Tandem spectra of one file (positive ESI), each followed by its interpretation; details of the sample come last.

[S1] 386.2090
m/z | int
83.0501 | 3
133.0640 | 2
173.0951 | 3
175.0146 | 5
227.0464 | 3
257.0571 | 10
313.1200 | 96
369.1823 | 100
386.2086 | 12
Ion formula probably C19H33NO5P+. It comes off at 51 s.
Peak assignments: 175.0146 C6H8O4P+; 257.0571 C11H14O5P+; 313.1200 C15H22O5P+; 369.1823 C19H30O5P+; 386.2086 C19H33NO5P+ (precursor)

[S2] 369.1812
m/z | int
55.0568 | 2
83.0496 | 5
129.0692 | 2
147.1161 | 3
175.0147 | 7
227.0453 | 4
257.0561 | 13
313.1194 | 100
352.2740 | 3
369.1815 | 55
Ion formula probably C21H25N2O4+. It comes off at 50 s.
Peak assignments: 83.0496 C5H7O+; 257.0561 C13H9N2O4+; 313.1194 C17H17N2O4+; 369.1815 C21H25N2O4+ (precursor)

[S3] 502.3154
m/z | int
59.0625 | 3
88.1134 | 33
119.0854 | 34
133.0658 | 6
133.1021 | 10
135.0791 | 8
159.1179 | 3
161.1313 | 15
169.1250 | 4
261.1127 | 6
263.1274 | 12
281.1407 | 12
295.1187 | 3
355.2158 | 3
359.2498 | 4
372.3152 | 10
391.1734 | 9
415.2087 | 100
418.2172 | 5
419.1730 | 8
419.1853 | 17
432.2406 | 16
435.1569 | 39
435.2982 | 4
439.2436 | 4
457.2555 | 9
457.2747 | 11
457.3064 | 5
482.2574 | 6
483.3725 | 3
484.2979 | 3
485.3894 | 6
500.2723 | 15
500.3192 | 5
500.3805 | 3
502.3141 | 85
Fragments with one fitting formula: 133.1021 C10H13+, 119.0854 C9H11+. No formula scored well. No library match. It comes off at 66 s.

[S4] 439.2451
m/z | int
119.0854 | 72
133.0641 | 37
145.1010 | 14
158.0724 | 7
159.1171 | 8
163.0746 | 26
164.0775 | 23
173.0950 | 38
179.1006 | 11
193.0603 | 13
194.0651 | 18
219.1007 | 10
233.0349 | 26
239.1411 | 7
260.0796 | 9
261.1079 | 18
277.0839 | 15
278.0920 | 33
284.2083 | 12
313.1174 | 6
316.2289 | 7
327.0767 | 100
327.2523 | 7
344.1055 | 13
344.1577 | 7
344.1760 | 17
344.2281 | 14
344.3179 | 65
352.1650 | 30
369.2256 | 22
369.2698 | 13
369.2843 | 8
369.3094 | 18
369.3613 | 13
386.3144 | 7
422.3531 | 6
Fragments with one fitting formula: 159.1171 C12H15+, 145.1010 C11H13+, 119.0854 C9H11+. No formula scored well. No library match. It comes off at 63 s.

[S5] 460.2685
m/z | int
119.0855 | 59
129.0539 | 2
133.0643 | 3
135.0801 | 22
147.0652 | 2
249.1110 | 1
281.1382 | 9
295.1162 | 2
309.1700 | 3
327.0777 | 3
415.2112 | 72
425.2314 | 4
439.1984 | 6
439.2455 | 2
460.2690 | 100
Ion formula probably C26H38NO6+. It comes off at 63 s.
Peak assignments: 119.0855 C9H11+; 133.0643 C9H9O+; 135.0801 C9H11O+; 281.1382 C15H21O5+; 309.1700 C17H25O5+; 415.2112 C24H31O6+; 425.2314 C26H33O5+; 460.2690 C26H38NO6+ (precursor)

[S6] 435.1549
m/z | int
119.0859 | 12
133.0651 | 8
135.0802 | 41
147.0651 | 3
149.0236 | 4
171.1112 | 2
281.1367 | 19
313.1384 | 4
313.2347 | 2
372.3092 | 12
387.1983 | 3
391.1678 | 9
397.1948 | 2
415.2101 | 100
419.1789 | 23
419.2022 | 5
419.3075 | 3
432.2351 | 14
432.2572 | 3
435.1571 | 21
Ion formula probably C24H28KO5+. This ion alone may not settle the call. Some main peaks are unassigned, so the spectrum may be mixed. It comes off at 65 s.

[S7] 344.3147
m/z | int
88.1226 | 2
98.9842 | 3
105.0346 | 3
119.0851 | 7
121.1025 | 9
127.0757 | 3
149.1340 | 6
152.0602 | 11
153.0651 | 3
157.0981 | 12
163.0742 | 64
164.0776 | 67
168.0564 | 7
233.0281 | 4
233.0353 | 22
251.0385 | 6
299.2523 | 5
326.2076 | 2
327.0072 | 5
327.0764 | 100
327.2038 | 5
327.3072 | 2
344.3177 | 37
Ion formula probably C20H42NO3+. This scan alone may not settle the call. Some main peaks are unassigned, so the spectrum may be mixed. It comes off at 62 s.

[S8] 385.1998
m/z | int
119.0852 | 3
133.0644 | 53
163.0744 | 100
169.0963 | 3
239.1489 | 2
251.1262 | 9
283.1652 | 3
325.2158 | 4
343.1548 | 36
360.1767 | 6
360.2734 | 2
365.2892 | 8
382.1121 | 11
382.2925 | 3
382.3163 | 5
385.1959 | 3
The ion is C23H29O5+. This scan alone may not settle the call. It comes off at 60 s.
Peak assignments: 133.0644 C9H9O+; 163.0744 C10H11O2+; 251.1262 C14H19O4+; 343.1548 C20H23O5+; 385.1959 C23H29O5+ (precursor)

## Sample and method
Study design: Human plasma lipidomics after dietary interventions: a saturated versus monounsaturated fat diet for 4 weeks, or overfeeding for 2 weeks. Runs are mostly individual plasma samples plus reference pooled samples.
Run type: pooled QC
Project: Metabolomics Workbench ST000668 - GNPS - Diet manipulation on the lipidome
Accession: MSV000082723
